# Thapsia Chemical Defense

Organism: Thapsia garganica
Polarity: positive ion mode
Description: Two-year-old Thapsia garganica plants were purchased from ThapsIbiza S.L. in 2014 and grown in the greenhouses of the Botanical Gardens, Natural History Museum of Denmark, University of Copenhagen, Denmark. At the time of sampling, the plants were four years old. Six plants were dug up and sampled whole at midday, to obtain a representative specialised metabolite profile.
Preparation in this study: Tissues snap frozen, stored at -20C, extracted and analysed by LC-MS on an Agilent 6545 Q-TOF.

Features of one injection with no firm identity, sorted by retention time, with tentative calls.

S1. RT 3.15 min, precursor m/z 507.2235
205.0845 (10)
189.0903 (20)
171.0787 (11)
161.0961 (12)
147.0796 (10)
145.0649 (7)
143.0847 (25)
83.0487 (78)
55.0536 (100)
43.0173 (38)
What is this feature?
Tentative composition C26H35O10+. Confidence 0.59.
Fragment ions: 205.0845 C12H13O3+; 189.0903 C12H13O2+; 171.0787 C12H11O+; 161.0961 C11H13O+; 147.0796 C10H11O+; 145.0649 C10H9O+; 143.0847 C11H11+; 83.0487 C5H7O+; 55.0536 C4H7+; 43.0173 C2H3O+

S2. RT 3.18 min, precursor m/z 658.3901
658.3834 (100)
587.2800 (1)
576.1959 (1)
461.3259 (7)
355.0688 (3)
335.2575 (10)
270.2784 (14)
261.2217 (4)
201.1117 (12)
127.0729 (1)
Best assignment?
Formula: undetermined. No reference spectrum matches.

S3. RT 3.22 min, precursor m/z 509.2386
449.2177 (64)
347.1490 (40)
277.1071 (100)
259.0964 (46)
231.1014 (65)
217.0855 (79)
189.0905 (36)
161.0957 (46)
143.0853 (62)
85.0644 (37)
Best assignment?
Tentative composition C26H37O10+. Confidence 0.77.
Fragment ions: 449.2177 C24H33O8+ loss of C2H4O2; 347.1490 C19H23O6+ loss of C7H14O4; 277.1071 C15H17O5+; 259.0964 C15H15O4+; 231.1014 C14H15O3+; 217.0855 C13H13O3+; 189.0905 C12H13O2+; 161.0957 C11H13O+; 143.0853 C11H11+; 85.0644 C5H9O+

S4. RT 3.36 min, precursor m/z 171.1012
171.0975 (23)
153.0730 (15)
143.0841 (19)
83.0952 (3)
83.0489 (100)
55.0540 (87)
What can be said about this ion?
Ion C9H15O3+, likely [M+H]+ of C9H14O3; structure open. Confidence 0.76.
Fragment ions: 83.0489 C5H7O+ loss of C4H8O2; 55.0540 C4H7+ loss of C5H8O3

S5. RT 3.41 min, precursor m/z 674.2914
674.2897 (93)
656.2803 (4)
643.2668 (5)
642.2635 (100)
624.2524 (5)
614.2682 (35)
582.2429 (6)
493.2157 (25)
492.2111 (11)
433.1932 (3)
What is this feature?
Ion C36H41N4O9+, likely [M+H]+ of C36H40N4O9; structure open. Class: Tetrapyrroles and derivatives. The selected precursor is its M+1 isotope peak. Confidence 0.86.

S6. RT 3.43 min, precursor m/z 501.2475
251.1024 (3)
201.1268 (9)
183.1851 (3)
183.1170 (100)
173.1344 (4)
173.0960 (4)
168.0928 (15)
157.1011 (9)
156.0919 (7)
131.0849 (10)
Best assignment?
Small ions: 157.1011 C12H13+, 131.0849 C10H11+. Formula: undetermined. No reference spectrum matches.

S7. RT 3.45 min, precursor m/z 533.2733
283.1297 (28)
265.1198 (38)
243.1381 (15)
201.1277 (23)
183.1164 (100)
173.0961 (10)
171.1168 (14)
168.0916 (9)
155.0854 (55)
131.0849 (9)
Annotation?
Tentative composition C27H42NaO9+. A better scan would help confirm this. Confidence 0.80.
Fragment ions: 243.1381 C16H19O2+; 201.1277 C14H17O+; 183.1164 C14H15+; 173.0961 C12H13O+; 171.1168 C13H15+; 155.0854 C12H11+; 131.0849 C10H11+

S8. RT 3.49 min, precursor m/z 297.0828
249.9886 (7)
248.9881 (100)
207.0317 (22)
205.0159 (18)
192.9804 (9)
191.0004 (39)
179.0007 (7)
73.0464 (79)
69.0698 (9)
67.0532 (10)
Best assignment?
Reads as siloxane background ion. Confidence 0.95.
